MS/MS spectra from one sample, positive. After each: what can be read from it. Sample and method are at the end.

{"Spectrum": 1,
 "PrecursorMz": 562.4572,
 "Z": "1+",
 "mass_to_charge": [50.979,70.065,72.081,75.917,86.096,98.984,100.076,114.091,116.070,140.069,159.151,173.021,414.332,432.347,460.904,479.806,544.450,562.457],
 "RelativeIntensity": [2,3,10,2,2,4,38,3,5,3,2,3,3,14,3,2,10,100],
 "ion": ["","C4H8N+","C4H10N+","","C5H12N+","","C5H10NO+","C6H12NO+","C5H10NO2+","","","","C22H44N3O4+ (loss of C11H16)","C27H46NO3+ (loss of C6H14N2O)","","","","C33H60N3O4+ precursor"]}
Assignment: Likely N-acetyl-spermidine-CDCA, CC(=O)NCCCCNCCCNC(=O)CCC(C)C1CCC2C3C(O)CC4CC(O)CCC4(C)C3CCC12C or a close isomer (C33H59N3O4, [M+H]+). Estimated probability 0.87. Eluted at 247 s.
Candidates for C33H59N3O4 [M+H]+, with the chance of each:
CC(=O)NCCCCNCCCNC(=O)CCC(C)C1CCC2C3CC(O)C4CC(O)CCC4(C)C3CCC12C: 19%
CC(=O)NCCCCNCCCNC(=O)CCC(C)C1CCC2C3CCC4CC(O)CCC4(C)C3CC(O)C12C: 16%
N-acetyl-spermidine-CDCA, CC(=O)NCCCCNCCCNC(=O)CCC(C)C1CCC2C3C(O)CC4CC(O)CCC4(C)C3CCC12C: 9%
other: 56%

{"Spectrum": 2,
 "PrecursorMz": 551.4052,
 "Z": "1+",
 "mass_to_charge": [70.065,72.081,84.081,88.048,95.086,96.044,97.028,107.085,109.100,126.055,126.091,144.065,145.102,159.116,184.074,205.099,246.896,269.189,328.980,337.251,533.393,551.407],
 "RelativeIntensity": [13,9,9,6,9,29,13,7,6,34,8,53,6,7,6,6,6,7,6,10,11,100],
 "ion": ["C4H8N+","C4H10N+","C5H10N+","","C7H11+","C5H6NO+","C5H5O2+","C8H11+","","C6H8NO2+","C7H12NO+","C6H10NO3+","C11H13+","C12H15+","C9H12O4+•","","","C19H25O+","","","C31H53N2O5+ (loss of H2O)","C31H55N2O6+ precursor"]}
Assignment: Ion formula probably C31H55N2O6+. Estimated probability 0.53. Eluted at 249 s.

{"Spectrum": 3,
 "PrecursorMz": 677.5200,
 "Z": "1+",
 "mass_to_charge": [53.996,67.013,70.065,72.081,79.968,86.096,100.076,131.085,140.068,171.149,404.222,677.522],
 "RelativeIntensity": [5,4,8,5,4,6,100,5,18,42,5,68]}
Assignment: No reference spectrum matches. No confident formula. Low-mass fragments fit 171.149 C9H19N2O+, 131.085 C10H11+, 100.076 C5H10NO+, 86.096 C5H12N+, 70.065 C4H8N+. Eluted at 250 s.

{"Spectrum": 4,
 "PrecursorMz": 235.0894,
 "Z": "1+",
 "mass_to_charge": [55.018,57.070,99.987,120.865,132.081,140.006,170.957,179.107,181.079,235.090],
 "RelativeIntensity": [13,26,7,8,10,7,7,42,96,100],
 "ion": ["C3H3O+ (loss of C9H12N2S)","C4H9+ (loss of C8H6N2OS)","","","C9H10N+ (loss of C3H5NOS)","","","","C9H13N2S+ (loss of C3H2O)","C12H15N2OS+ precursor"]}
Assignment: Ion formula probably C12H15N2OS+. The call may need more than this one scan. Estimated probability 0.81. Eluted at 252 s.
Candidates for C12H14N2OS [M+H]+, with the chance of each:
2-(2,6-dimethylphenyl)imino-1,3-thiazinan-4-one, Cc1cccc(C)c1N=C1NC(=O)CCS1: 35%
2-(2,4-dimethylphenyl)imino-1,3-thiazinan-4-one, Cc1ccc(N=C2NC(=O)CCS2)c(C)c1: 9%
other: 56%

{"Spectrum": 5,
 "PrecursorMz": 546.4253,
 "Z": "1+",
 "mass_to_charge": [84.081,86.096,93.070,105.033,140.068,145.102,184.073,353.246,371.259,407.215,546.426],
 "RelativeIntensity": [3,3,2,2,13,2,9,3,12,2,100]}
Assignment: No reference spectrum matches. No confident formula. Low-mass fragments fit 145.102 C11H13+, 93.070 C7H9+, 86.096 C5H12N+, 84.081 C5H10N+. Possible markers: 84.081 (lysine or pipecolate immonium). Eluted at 255 s.

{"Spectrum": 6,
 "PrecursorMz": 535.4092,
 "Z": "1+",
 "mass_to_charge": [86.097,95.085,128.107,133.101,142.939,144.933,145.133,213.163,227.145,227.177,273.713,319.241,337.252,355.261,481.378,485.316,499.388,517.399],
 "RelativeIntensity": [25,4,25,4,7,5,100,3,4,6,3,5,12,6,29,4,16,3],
 "ion": ["C5H12N+","C7H11+","C7H14NO+","C10H13+","","","C7H17N2O+","","","","","","","","C31H49N2O2+ (loss of 3 H2O)","","C31H51N2O3+ (loss of 2 H2O)",""]}
Assignment: C31H55N2O5+; most likely C31H54N2O5 as [M+H]+. No structure assigned. Estimated probability 0.83. Eluted at 260 s.
Candidates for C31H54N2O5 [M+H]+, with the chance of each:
N-acetyl-cadaverine-CA, CC(=O)NCCCCCNC(=O)CCC(C)C1CCC2C3C(O)CC4CC(O)CCC4(C)C3CC(O)C12C (in silico): 10%
other: 90%

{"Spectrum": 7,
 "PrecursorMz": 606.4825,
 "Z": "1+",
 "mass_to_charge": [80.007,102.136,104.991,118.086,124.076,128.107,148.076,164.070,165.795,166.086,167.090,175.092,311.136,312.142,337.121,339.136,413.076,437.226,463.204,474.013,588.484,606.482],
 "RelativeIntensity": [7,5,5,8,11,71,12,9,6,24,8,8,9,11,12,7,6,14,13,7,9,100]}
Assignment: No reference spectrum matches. No confident formula. Low-mass fragments fit 124.076 C7H10NO+, 118.086 C5H12NO2+. Eluted at 261 s.

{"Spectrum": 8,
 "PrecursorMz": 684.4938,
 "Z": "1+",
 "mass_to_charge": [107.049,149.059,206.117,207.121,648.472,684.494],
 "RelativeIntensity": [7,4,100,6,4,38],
 "ion": ["C7H7O+","","C12H16NO2+","","C40H62N3O4+ (loss of 2 H2O)","C40H66N3O6+ precursor"]}
Assignment: C40H66N3O6+; most likely C40H65N3O6 as [M+H]+. No structure assigned. Class: Steroids and steroid derivatives. Estimated probability 0.77. Eluted at 263 s.
Candidates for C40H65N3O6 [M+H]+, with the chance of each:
CC(CCC(=O)NCCCCNCCCNC(=O)CCc1ccc(O)cc1)C1CCC2C3C(O)CC4CC(O)CCC4(C)C3CC(O)C12C (in silico): 13%
CC(CCC(=O)NCCCCNCCCNC(=O)CCc1ccc(O)cc1)C1CCC2C3C(O)C(O)C4CC(O)CCC4(C)C3CCC12C (in silico): 4%
CC(CCC(=O)NCCCNCCCCNC(=O)CCc1ccc(O)cc1)C1CCC2C3C(O)CC4CC(O)CCC4(C)C3CC(O)C12C (in silico): 3%
other: 80%

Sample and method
Source: Mus musculus
Mass spectrometer: Q Exactive
Preparation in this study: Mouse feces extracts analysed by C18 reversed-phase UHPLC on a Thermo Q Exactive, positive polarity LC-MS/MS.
Sample metadata: material: feces; medium: normal chow diet; genotype: wild type
Data set: SEED - Fpr1
MassIVE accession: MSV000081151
